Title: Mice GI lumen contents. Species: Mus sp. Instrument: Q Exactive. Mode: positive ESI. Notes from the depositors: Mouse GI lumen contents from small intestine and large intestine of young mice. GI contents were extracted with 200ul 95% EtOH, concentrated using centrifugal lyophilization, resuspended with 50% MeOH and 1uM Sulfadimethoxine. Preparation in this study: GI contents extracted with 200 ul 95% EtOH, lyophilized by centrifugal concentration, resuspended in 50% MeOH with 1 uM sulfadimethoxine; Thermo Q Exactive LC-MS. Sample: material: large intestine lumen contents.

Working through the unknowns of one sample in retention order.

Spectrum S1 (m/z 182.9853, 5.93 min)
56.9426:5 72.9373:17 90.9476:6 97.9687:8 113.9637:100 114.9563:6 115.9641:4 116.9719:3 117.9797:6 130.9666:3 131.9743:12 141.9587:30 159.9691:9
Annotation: Reads as inorganic or metal-containing ion.

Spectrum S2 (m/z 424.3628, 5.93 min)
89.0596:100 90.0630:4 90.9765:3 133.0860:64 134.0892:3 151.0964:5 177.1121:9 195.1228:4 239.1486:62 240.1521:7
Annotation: [M+NH4]+ of C22H46O6; probably Laureth-5, CCCCCCCCCCCCOCCOCCOCCOCCOCCO or a near isomer. Class: Organooxygen compounds.
Structure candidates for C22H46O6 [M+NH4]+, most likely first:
- Laureth-5, CCCCCCCCCCCCOCCOCCOCCOCCOCCO (0.49)
- CCCCCCCCCCC(C)OCCOCCOCCOCCOCCO (0.17)
- CCCCCCCCCC(CC)OCCOCCOCCOCCOCCO (0.09)
- CCCCCCCC(CCCC)OCCOCCOCCOCCOCCO (0.04)
- not listed (0.21)
Peaks:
- 239.1486: C10H23O6+
- 151.0964: C6H15O4+

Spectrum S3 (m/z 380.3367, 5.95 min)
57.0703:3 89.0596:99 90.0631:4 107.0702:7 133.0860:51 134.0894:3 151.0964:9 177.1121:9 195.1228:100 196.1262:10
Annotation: Tentatively 3,6,9,12-Tetraoxatetracosan-1-ol, CCCCCCCCCCCCOCCOCCOCCOCCO or a related isomer (C20H42O5, [M+NH4]+). Class: Organooxygen compounds.
Structure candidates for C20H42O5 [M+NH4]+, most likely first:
- 3,6,9,12-Tetraoxatetracosan-1-ol, CCCCCCCCCCCCOCCOCCOCCOCCO (0.69)
- 2-[2-[2-(2-dodecan-2-yloxyethoxy)ethoxy]ethoxy]ethanol, CCCCCCCCCCC(C)OCCOCCOCCOCCO (0.09)
- 2-[2-[2-(2-dodecan-3-yloxyethoxy)ethoxy]ethoxy]ethanol, CCCCCCCCCC(CC)OCCOCCOCCOCCO (0.06)
- not listed (0.16)
Peaks:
- 195.1228: C8H19O5+
- 151.0964: C6H15O4+
- 107.0702: C4H11O3+

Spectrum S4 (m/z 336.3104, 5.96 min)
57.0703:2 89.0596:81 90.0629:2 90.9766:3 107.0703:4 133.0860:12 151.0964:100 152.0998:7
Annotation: [M+NH4]+ of C18H38O4; probably Triethylene Glycol Monododecyl Ether, CCCCCCCCCCCCOCCOCCOCCO or a near isomer. Class: Organooxygen compounds.
Structure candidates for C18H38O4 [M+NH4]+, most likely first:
- Triethylene Glycol Monododecyl Ether, CCCCCCCCCCCCOCCOCCOCCO (0.78)
- 2-[2-(2-dodecan-2-yloxyethoxy)ethoxy]ethanol, CCCCCCCCCCC(C)OCCOCCOCCO (0.05)
- 2-[2-(2-dodecan-3-yloxyethoxy)ethoxy]ethanol, CCCCCCCCCC(CC)OCCOCCOCCO (0.04)
- not listed (0.13)
Peaks:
- 151.0964: C6H15O4+

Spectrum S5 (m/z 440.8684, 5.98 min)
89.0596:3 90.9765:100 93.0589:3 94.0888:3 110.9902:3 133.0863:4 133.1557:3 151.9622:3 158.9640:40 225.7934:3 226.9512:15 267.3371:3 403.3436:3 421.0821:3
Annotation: Reads as inorganic or metal-containing ion.

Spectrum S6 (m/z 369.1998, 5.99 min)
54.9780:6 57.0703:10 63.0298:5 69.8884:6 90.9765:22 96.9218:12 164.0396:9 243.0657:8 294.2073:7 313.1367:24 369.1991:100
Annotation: Losses from the precursor: C4H8 to 313.1367. By mass alone: 57.0703 C4H9+.

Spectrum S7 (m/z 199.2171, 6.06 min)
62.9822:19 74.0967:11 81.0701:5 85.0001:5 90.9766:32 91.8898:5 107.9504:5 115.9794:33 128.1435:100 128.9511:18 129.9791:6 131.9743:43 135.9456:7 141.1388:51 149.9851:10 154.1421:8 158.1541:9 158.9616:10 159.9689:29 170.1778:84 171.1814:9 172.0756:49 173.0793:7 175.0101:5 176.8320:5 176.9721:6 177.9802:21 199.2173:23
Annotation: Candidate ion formulas, none certain: C12H27N2+, score 0.08. By mass alone: 141.1388 C8H17N2+, 128.1435 C8H18N+, 74.0967 C4H12N+.

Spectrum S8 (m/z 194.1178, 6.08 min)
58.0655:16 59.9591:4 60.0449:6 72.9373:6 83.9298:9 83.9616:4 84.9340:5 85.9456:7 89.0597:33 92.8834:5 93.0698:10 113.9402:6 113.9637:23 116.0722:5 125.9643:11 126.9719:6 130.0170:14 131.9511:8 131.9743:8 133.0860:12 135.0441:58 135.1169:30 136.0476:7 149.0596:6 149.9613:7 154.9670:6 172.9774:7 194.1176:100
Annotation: Tentative composition C11H16NO2+. A better scan would help confirm this.
Structure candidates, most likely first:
- (3-carboxyphenyl)methyl-trimethylazanium, C[N+](C)(C)Cc1cccc(C(=O)O)c1 as [M]+ (0.24)
- (4-carboxyphenyl)methyl-trimethylazanium, C[N+](C)(C)Cc1ccc(C(=O)O)cc1 as [M]+ (0.13)
- 1,3-Benzodioxolylbutanamine, CCC(N)Cc1ccc2c(c1)OCO2 as [M+H]+ (0.05)
- not listed (0.58)
Peaks:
- 194.1176: C11H16NO2+ (precursor)
- 149.0596: C9H9O2+
- 135.1169: C10H15+
- 135.0441: C8H7O2+
- 93.0698: C7H9+
- 60.0449: C2H6NO+
- 58.0655: C3H8N+
